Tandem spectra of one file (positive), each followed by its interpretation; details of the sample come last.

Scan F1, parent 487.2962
strong (>30%): 375.172 [C21H28O4P+]
medium (5-30%): 319.109 [C17H20O4P+] 431.234 [C25H36O4P+]
-> Tentatively CC(C)(C)c1cc2c(c(C(C)(C)C)c1)OP(=O)(O)Oc1c(cc(C(C)(C)C)cc1C(C)(C)C)C2 (C29H43O4P, [M+H]+). Class: Organic phosphoric acids and derivatives. (p = 0.54). Retention 334 s.
Ranked candidates for C29H43O4P [M+H]+: CC(C)(C)c1cc2c(c(C(C)(C)C)c1)OP(=O)(O)Oc1c(cc(C(C)(C)C)cc1C(C)(C)C)C2 54%; CC(C)(C)c1ccc2c(C(C)(C)C)c1Cc1c(C(C)(C)C)ccc(c1C(C)(C)C)OP(=O)(O)O2 4%; COP1(=O)Oc2c(cc(C(C)(C)C)cc2C(C)(C)C)-c2cc(C(C)(C)C)cc(C(C)(C)C)c2O1 4%; CC(C)(C)c1cc2c(c(C(C)(C)C)c1)Cc1c(cc(C(C)(C)C)cc1C(C)(C)C)OP(=O)(O)O2 4%; not listed 34%

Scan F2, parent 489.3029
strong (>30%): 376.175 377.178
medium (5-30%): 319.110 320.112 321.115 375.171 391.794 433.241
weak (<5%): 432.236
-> Ion formula probably C29H44O4P+. What was isolated is the M+2 isotope of that ion. Retention 341 s.

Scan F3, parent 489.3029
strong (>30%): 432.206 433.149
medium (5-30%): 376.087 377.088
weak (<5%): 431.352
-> Ion formula probably C29H44O4P+. What was isolated is the M+2 isotope of that ion. Retention 342 s.

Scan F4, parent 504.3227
strong (>30%): 375.172 [C21H28O4P+] 431.234 [C25H36O4P+]
medium (5-30%): 319.109 [C17H20O4P+] 487.297 [C29H44O4P+]
-> Ion formula probably C29H47NO4P+. (p = 0.59). Retention 343 s.
Ranked candidates for C29H43O4P [M+NH4]+: CC(C)(C)c1cc2c(c(C(C)(C)C)c1)OP(=O)(O)Oc1c(cc(C(C)(C)C)cc1C(C)(C)C)C2 47%; not listed 53%

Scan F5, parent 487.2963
strong (>30%): 375.172 [C21H28O4P+]
medium (5-30%): 319.109 [C17H20O4P+] 431.234 [C25H36O4P+]
-> Tentatively CC(C)(C)c1cc2c(c(C(C)(C)C)c1)OP(=O)(O)Oc1c(cc(C(C)(C)C)cc1C(C)(C)C)C2 (C29H43O4P, [M+H]+). (p = 0.54). Retention 344 s.
Ranked candidates for C29H43O4P [M+H]+: CC(C)(C)c1cc2c(c(C(C)(C)C)c1)OP(=O)(O)Oc1c(cc(C(C)(C)C)cc1C(C)(C)C)C2 54%; CC(C)(C)c1ccc2c(C(C)(C)C)c1Cc1c(C(C)(C)C)ccc(c1C(C)(C)C)OP(=O)(O)O2 4%; COP1(=O)Oc2c(cc(C(C)(C)C)cc2C(C)(C)C)-c2cc(C(C)(C)C)cc(C(C)(C)C)c2O1 4%; CC(C)(C)c1cc2c(c(C(C)(C)C)c1)Cc1c(cc(C(C)(C)C)cc1C(C)(C)C)OP(=O)(O)O2 4%; not listed 34%

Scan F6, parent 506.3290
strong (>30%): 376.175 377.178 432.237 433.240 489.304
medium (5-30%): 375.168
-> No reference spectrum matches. No confident formula. Mass differences fit NH3 to 489.304. Retention 348 s.

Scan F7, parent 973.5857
strong (>30%): 375.172 [C21H28O4P+] 431.235 [C25H36O4P+]
medium (5-30%): 319.109 [C17H20O4P+] 487.295
weak (<5%): 293.142
-> Ion formula probably C58H87O8P2+. (p = 0.83). Retention 350 s.
Ranked candidates for C29H43O4P [2M+H]+: CC(C)(C)c1cc2c(c(C(C)(C)C)c1)OP(=O)(O)Oc1c(cc(C(C)(C)C)cc1C(C)(C)C)C2 30%; not listed 70%

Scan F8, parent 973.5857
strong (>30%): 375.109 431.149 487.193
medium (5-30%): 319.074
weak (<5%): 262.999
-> Ion formula probably C58H87O8P2+. This scan alone may not settle the call. (p = 0.82). Retention 350 s.
Ranked candidates for C29H43O4P [2M+H]+: CC(C)(C)c1cc2c(c(C(C)(C)C)c1)OP(=O)(O)Oc1c(cc(C(C)(C)C)cc1C(C)(C)C)C2 30%; not listed 70%

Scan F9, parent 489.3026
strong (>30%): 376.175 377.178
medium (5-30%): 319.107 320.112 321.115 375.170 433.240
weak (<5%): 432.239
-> Ion formula probably C29H44O4P+. What was isolated is the M+2 isotope of that ion. Retention 351 s.

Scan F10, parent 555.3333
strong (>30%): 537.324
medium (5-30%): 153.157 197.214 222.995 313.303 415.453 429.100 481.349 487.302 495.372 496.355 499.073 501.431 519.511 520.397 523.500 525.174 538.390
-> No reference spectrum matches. No confident formula. Mass differences fit H2O to 537.324. Retention 352 s.

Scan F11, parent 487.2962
strong (>30%): 375.172 [C21H28O4P+]
medium (5-30%): 319.109 [C17H20O4P+] 431.234 [C25H36O4P+]
-> Tentatively CC(C)(C)c1cc2c(c(C(C)(C)C)c1)OP(=O)(O)Oc1c(cc(C(C)(C)C)cc1C(C)(C)C)C2 (C29H43O4P, [M+H]+). Class: Organic phosphoric acids and derivatives. (p = 0.54). Retention 353 s.
Ranked candidates for C29H43O4P [M+H]+: CC(C)(C)c1cc2c(c(C(C)(C)C)c1)OP(=O)(O)Oc1c(cc(C(C)(C)C)cc1C(C)(C)C)C2 54%; CC(C)(C)c1ccc2c(C(C)(C)C)c1Cc1c(C(C)(C)C)ccc(c1C(C)(C)C)OP(=O)(O)O2 4%; COP1(=O)Oc2c(cc(C(C)(C)C)cc2C(C)(C)C)-c2cc(C(C)(C)C)cc(C(C)(C)C)c2O1 4%; CC(C)(C)c1cc2c(c(C(C)(C)C)c1)Cc1c(cc(C(C)(C)C)cc1C(C)(C)C)OP(=O)(O)O2 4%; not listed 34%

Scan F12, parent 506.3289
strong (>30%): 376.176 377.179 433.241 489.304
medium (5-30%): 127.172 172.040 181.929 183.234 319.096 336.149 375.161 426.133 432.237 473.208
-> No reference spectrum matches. Ranked ion formulas (unconfirmed): C29H48NO4S+ 0.47; C23H49NNaO9+ 0.08. Mass differences fit NH3 to 489.304. Retention 357 s.

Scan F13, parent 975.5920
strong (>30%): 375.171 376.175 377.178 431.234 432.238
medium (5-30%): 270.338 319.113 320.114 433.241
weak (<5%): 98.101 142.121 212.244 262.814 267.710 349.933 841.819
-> Ion formula probably C58H87O8P2+. What was isolated is the M+2 isotope of that ion. Retention 357 s.

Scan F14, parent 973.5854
strong (>30%): 375.172 [C21H28O4P+] 431.234 [C25H36O4P+]
medium (5-30%): 319.108 487.298
weak (<5%): 461.287 689.151
-> Ion formula probably C58H87O8P2+. (p = 0.83). Retention 359 s.
Ranked candidates for C29H43O4P [2M+H]+: CC(C)(C)c1cc2c(c(C(C)(C)C)c1)OP(=O)(O)Oc1c(cc(C(C)(C)C)cc1C(C)(C)C)C2 30%; not listed 70%

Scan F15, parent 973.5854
strong (>30%): 375.179 431.177 [C27H28O3P+] 487.229
medium (5-30%): 319.112 [C24H15O+]
weak (<5%): 263.056
-> Ion formula probably C58H87O8P2+. This scan alone may not settle the call. (p = 0.82). Retention 359 s.
Ranked candidates for C29H43O4P [2M+H]+: CC(C)(C)c1cc2c(c(C(C)(C)C)c1)OP(=O)(O)Oc1c(cc(C(C)(C)C)cc1C(C)(C)C)C2 30%; not listed 70%

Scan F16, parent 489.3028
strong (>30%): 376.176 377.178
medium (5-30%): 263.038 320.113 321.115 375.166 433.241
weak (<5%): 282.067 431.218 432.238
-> Ion formula probably C29H44O4P+. What was isolated is the M+2 isotope of that ion. Retention 359 s.

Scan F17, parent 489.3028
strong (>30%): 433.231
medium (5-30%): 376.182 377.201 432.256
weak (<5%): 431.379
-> Ion formula probably C29H44O4P+. What was isolated is the M+2 isotope of that ion. Retention 360 s.

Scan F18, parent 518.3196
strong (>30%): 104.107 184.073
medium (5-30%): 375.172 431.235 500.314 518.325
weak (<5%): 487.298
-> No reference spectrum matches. Ranked ion formulas (unconfirmed): C24H50NNaO7P+ 0.67. The first would be C24H50NO7P as [M+Na]+. Small ions: 104.107 C5H14NO+. Retention 362 s.

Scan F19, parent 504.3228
strong (>30%): 375.172 [C21H28O4P+] 431.235 [C25H36O4P+]
medium (5-30%): 319.109 [C17H20O4P+] 487.297 [C29H44O4P+]
-> Ion formula probably C29H47NO4P+. (p = 0.59). Retention 363 s.
Ranked candidates for C29H43O4P [M+NH4]+: CC(C)(C)c1cc2c(c(C(C)(C)C)c1)OP(=O)(O)Oc1c(cc(C(C)(C)C)cc1C(C)(C)C)C2 47%; not listed 53%

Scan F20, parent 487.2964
strong (>30%): 375.172 [C21H28O4P+]
medium (5-30%): 319.109 [C17H20O4P+] 431.234 [C25H36O4P+]
-> Tentatively CC(C)(C)c1cc2c(c(C(C)(C)C)c1)OP(=O)(O)Oc1c(cc(C(C)(C)C)cc1C(C)(C)C)C2 (C29H43O4P, [M+H]+). Class: Organic phosphoric acids and derivatives. (p = 0.54). Retention 364 s.
Ranked candidates for C29H43O4P [M+H]+: CC(C)(C)c1cc2c(c(C(C)(C)C)c1)OP(=O)(O)Oc1c(cc(C(C)(C)C)cc1C(C)(C)C)C2 54%; CC(C)(C)c1ccc2c(C(C)(C)C)c1Cc1c(C(C)(C)C)ccc(c1C(C)(C)C)OP(=O)(O)O2 4%; COP1(=O)Oc2c(cc(C(C)(C)C)cc2C(C)(C)C)-c2cc(C(C)(C)C)cc(C(C)(C)C)c2O1 4%; CC(C)(C)c1cc2c(c(C(C)(C)C)c1)Cc1c(cc(C(C)(C)C)cc1C(C)(C)C)OP(=O)(O)O2 4%; not listed 34%

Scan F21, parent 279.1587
strong (>30%): 149.023 [C8H5O3+]
weak (<5%): 109.101
-> Tentatively Dibutyl phthalate, CCCCOC(=O)c1ccccc1C(=O)OCCCC or a related isomer (C16H22O4, [M+H]+). Class: Benzene and substituted derivatives. (p = 0.52). Retention 367 s.
Ranked candidates for C16H22O4 [M+H]+: Dibutyl phthalate, CCCCOC(=O)c1ccccc1C(=O)OCCCC 52%; Diisobutyl phthalate, CC(C)COC(=O)c1ccccc1C(=O)OCC(C)C 7%; MEHP, CCCCC(CC)COC(=O)c1ccccc1C(=O)O 5%; not listed 36%

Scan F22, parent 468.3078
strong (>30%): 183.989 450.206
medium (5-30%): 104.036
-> Composition C22H47NO7P+; not identified further. This scan alone may not settle the call. Some main peaks are unassigned, so the spectrum may be mixed. Retention 368 s.

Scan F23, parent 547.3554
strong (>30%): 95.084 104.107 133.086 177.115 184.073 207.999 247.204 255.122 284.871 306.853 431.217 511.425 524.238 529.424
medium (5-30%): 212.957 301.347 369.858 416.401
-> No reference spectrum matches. No confident formula. Small ions: 133.086 C6H13O3+, 104.107 C5H14NO+. Retention 373 s.

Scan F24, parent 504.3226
strong (>30%): 375.172 [C21H28O4P+] 431.234 [C25H36O4P+]
medium (5-30%): 319.109 [C17H20O4P+] 487.297 [C29H44O4P+]
-> Ion formula probably C29H47NO4P+. (p = 0.59). Retention 375 s.
Ranked candidates for C29H43O4P [M+NH4]+: CC(C)(C)c1cc2c(c(C(C)(C)C)c1)OP(=O)(O)Oc1c(cc(C(C)(C)C)cc1C(C)(C)C)C2 47%; not listed 53%

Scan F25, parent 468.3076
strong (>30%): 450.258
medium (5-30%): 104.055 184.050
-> Ion formula probably C22H47NO7P+. This scan alone may not settle the call. Some main peaks are unassigned, so the spectrum may be mixed. Retention 378 s.

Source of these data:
Source: Homo sapiens
Mass spectrometer: LTQ Velos ETD
Clinical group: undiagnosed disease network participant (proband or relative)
Material: blood plasma
Method: LC-MS/MS lipidomics positive mode
Dataset: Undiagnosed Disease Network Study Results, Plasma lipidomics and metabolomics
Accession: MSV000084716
